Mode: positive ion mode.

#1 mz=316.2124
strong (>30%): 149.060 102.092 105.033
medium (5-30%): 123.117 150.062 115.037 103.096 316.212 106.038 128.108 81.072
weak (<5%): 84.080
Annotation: A weak lead: CAR 9:1;O, C16H29NO5, [M+H]+. This scan alone may not settle the call. (p = 0.60). Observed at 2.5 min.
Peak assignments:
316.212 precursor
149.060 C9H9O2+
128.108 C7H14NO+
123.117 C9H15+
115.037 C5H7O3+
105.033 C7H5O+
102.092 C5H12NO+
84.080 C5H10N+
81.072 C6H9+

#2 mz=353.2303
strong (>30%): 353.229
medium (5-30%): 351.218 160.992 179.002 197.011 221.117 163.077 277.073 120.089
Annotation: Ion formula probably C18H34NaO5+. This scan alone may not settle the call. Observed at 4.6 min.

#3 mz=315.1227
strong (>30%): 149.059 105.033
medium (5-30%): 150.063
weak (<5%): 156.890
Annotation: Tentatively Diethylene glycol dibenzoate, O=C(OCCOCCOC(=O)c1ccccc1)c1ccccc1 (C18H18O5, [M+H]+). (p = 0.69). Observed at 0.7 min.
Peak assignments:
149.059 C9H9O2+
105.033 C7H5O+
Possible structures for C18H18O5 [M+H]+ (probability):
Diethylene glycol dibenzoate, O=C(OCCOCCOC(=O)c1ccccc1)c1ccccc1: 69%
something else: 31%

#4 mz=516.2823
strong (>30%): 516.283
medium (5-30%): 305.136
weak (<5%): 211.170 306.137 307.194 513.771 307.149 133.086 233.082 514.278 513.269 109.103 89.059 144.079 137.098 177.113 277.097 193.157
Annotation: By mass alone: 109.103 C8H13+, 89.059 C4H9O2+. No confident formula. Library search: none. Observed at 3.8 min.

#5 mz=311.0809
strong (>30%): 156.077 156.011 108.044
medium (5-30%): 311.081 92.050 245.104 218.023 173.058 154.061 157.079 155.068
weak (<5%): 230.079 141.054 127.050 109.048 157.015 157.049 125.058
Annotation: [M+H]+ of C12H14N4O4S, probably Sulfadimethoxine, COc1cc(NS(=O)(=O)c2ccc(N)cc2)nc(OC)n1. Likely class: Benzene and substituted derivatives. (p = 0.79). Observed at 3.9 min.
Peak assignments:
311.081 precursor
245.104 C12H13N4O2+
218.023 C6H8N3O4S+
156.077 C6H10N3O2+
156.011 C6H6NO2S+
154.061 C6H8N3O2+
108.044 C6H6NO+
92.050 C6H6N+
Possible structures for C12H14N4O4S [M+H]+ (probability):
Sulfadimethoxine, COc1cc(NS(=O)(=O)c2ccc(N)cc2)nc(OC)n1: 79%
sulphamoprine, COc1cc(OC)nc(NS(=O)(=O)c2ccc(N)cc2)n1: 9%
Sulfadoxine, COc1ncnc(NS(=O)(=O)c2ccc(N)cc2)c1OC: 5%
something else: 7%

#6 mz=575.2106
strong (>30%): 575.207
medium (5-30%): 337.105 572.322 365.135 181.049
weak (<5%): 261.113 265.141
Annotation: Tentatively Lyoniside, COc1cc(C2c3c(cc(OC)c(O)c3OC)CC(CO)C2COC2OCC(O)C(O)C2O)cc(OC)c1O or a related isomer (C27H36O12, [M+Na]+). This scan alone may not settle the call. (p = 0.65). Observed at 3.3 min.
Peak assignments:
575.207 precursor
365.135 C20H22NaO5+
337.105 C18H18NaO5+
265.141 C13H22NaO4+
Possible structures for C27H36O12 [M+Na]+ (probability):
Lyoniside, COc1cc(C2c3c(cc(OC)c(O)c3OC)CC(CO)C2COC2OCC(O)C(O)C2O)cc(OC)c1O: 28%
COc1cc(C2c3c(cc(OC)c(OC4OCC(O)C(O)C4O)c3OC)CC(CO)C2CO)cc(OC)c1O: 3%
something else: 69%

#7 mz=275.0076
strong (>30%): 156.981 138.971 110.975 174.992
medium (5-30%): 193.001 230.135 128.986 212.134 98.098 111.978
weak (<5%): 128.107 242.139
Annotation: Reads as metal adduct ion. (p = 0.84). Observed at 0.4 min.

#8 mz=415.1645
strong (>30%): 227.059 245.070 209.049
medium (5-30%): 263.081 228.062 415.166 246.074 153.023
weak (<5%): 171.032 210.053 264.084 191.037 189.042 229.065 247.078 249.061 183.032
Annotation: Probably not a sample metabolite as such: calcium adduct ion, CaC18H31O8+. This scan alone may not settle the call. (p = 0.67). Observed at 3.6 min.

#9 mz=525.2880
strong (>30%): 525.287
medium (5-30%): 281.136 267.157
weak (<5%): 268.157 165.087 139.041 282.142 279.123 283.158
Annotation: [M+Na]+ of C22H46O12, probably undecaethylene glycol, OCCOCCOCCOCCOCCOCCOCCOCCOCCOCCOCCO. Likely class: Organooxygen compounds. Another ion of the same compound would help confirm this. (p = 0.76). Observed at 3.3 min.
Peak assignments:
525.287 precursor
283.158 C15H23O5+
139.041 C7H7O3+

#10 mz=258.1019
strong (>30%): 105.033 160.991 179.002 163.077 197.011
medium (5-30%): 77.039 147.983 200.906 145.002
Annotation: Reads as metal adduct ion. (p = 0.55). Observed at 4.5 min.

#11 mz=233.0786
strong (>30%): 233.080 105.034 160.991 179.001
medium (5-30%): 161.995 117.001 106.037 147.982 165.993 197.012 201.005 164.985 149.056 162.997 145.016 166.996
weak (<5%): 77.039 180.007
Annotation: Tentatively 2-(2-Hydroxyethoxy)ethyl benzoate, O=C(OCCOCCO)c1ccccc1 (C11H14O4, [M+Na]+). Some main peaks are unassigned, so the spectrum may be mixed. Observed at 3.8 min.

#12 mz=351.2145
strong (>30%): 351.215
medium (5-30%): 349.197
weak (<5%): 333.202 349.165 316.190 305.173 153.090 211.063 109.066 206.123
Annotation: Ion C18H32NaO5+, likely [M+Na]+ of C18H32O5; structure open. Observed at 4.2 min.

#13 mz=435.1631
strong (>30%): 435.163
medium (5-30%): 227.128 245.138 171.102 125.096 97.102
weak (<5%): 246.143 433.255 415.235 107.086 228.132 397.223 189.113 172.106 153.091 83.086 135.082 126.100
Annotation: Ion formula probably C20H28NaO9+. This scan alone may not settle the call. (p = 0.72). Observed at 4.7 min.
Peak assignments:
435.163 precursor
189.113 C9H17O4+
171.102 C9H15O3+
135.082 C9H11O+
125.096 C8H13O+
107.086 C8H11+
97.102 C7H13+
83.086 C6H11+

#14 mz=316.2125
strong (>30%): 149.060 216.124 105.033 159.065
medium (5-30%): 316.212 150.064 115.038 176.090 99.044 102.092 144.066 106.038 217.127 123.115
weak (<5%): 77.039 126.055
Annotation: Tentatively COC(=O)CCC(=O)OCCN1C(C)(C)CC(O)CC1(C)C or a related isomer (C16H29NO5, [M+H]+). (p = 0.52). Observed at 1.7 min.
Peak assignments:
316.212 precursor
216.124 C10H18NO4+
176.090 C7H14NO4+
159.065 C7H11O4+
149.060 C9H9O2+
144.066 C6H10NO3+
123.115 C9H15+
115.038 C5H7O3+
105.033 C7H5O+
102.092 C5H12NO+
99.044 C5H7O2+
77.039 C6H5+
Possible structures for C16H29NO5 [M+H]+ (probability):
COC(=O)CCC(=O)OCCN1C(C)(C)CC(O)CC1(C)C: 41%
C=C(CC(=O)OC)OOCCN1C(C)(C)CC(O)CC1(C)C: 7%
COC(=O)CCC(=O)OCCN1C(C)(C)CCC(O)C1(C)C: 5%
something else: 47%

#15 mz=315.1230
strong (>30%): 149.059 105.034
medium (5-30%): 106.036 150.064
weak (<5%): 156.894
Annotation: Tentatively Diethylene glycol dibenzoate, O=C(OCCOCCOC(=O)c1ccccc1)c1ccccc1 (C18H18O5, [M+H]+). (p = 0.69). Observed at 1.2 min.
Peak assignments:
149.059 C9H9O2+
105.034 C7H5O+
Possible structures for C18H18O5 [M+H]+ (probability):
Diethylene glycol dibenzoate, O=C(OCCOCCOC(=O)c1ccccc1)c1ccccc1: 69%
something else: 31%

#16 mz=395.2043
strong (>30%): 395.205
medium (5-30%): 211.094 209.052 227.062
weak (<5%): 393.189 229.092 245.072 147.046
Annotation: Ion formula probably C19H32NaO7+. Observed at 3.6 min.

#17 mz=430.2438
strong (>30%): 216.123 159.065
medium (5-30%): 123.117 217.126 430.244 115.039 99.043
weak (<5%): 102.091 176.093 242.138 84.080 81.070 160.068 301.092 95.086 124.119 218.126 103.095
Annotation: [M+H]+ of C21H35NO8, probably COC(=O)CCC(=O)OCCN1C(C)(C)CC(OC(=O)CCC(=O)OC)CC1(C)C. Likely class: Carboxylic acids and derivatives. (p = 0.78). Observed at 3.5 min.
Peak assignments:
430.244 precursor
216.123 C10H18NO4+
159.065 C7H11O4+
123.117 C9H15+
115.039 C5H7O3+
102.091 C5H12NO+
99.043 C5H7O2+
Possible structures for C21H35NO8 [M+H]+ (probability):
COC(=O)CCC(=O)OCCN1C(C)(C)CC(OC(=O)CCC(=O)OC)CC1(C)C: 78%
something else: 22%

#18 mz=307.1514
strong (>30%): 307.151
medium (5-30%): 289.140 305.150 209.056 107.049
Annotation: Ion formula probably C15H24NaO5+. (p = 0.62). Observed at 3.6 min.
Peak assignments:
307.151 precursor
289.140 C15H22NaO4+

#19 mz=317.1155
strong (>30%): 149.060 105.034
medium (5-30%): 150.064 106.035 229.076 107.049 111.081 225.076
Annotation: Ion C15H22ClO5+, likely [M+H]+ of C15H21ClO5; structure open. This scan alone may not settle the call. (p = 0.75). Observed at 4.0 min.
Peak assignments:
225.076 C11H13O5+
149.060 C9H9O2+
111.081 C7H11O+
107.049 C7H7O+
105.034 C7H5O+
Possible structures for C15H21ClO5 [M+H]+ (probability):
2-[2-[2-(2-chloroethoxy)ethoxy]ethoxy]ethyl benzoate, O=C(OCCOCCOCCOCCCl)c1ccccc1 (in silico): 10%
something else: 90%

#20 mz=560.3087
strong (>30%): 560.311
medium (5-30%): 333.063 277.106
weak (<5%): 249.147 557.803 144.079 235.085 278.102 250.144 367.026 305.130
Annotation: Ion formula probably C27H46NO11+. This scan alone may not settle the call. (p = 0.77). Observed at 3.9 min.
Peak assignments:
560.311 precursor
305.130 C24H17+
278.102 C14H16NO5+
277.106 C15H17O5+
250.144 C14H20NO3+
249.147 C15H21O3+

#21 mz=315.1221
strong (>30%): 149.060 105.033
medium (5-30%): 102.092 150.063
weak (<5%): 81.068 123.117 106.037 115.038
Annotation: Tentatively Diethylene glycol dibenzoate, O=C(OCCOCCOC(=O)c1ccccc1)c1ccccc1 (C18H18O5, [M+H]+). This scan alone may not settle the call. (p = 0.61). Observed at 2.4 min.
Peak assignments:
149.060 C9H9O2+
105.033 C7H5O+
81.068 C6H9+
Possible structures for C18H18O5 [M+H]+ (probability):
Diethylene glycol dibenzoate, O=C(OCCOCCOC(=O)c1ccccc1)c1ccccc1: 61%
something else: 39%

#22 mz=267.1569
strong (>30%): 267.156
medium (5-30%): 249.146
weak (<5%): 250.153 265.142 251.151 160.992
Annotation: Tentatively Brassylic acid, O=C(O)CCCCCCCCCCCC(=O)O or a related isomer (C13H24O4, [M+Na]+). (p = 0.54). Observed at 3.5 min.
Peak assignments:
267.156 precursor
249.146 C13H22NaO3+
Possible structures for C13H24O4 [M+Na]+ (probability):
Brassylic acid, O=C(O)CCCCCCCCCCCC(=O)O: 40%
7-Megastigmene-3,5,6,9-tetraol, CC(O)C=CC1(O)C(C)(C)CC(O)CC1(C)O: 3%
something else: 57%

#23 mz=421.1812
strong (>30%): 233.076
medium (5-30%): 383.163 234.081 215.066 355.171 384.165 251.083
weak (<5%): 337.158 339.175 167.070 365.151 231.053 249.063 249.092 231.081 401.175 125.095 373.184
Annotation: Ranked ion formulas (unconfirmed): C21H29N2O5S+ (92% of fragment height). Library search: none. Observed at 3.6 min.

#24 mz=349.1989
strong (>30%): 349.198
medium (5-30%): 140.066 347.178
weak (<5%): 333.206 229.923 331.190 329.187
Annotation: Ion formula probably C18H30NaO5+. Another ion of the same compound would help confirm this. Observed at 4.1 min.

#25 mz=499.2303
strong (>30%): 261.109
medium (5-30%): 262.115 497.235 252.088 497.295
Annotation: Ion formula probably C26H36NaO8+. (p = 0.86). Observed at 4.4 min.
Peak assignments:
261.109 C13H18NaO4+

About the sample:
Species: Homo sapiens
Instrument: maXis
Sample: treatment: before probiotic supplement; method: C18 RP-UHPLC, positive, Bruker maXis Impact; material: rectal swab; clinical group: pregnant
Dataset: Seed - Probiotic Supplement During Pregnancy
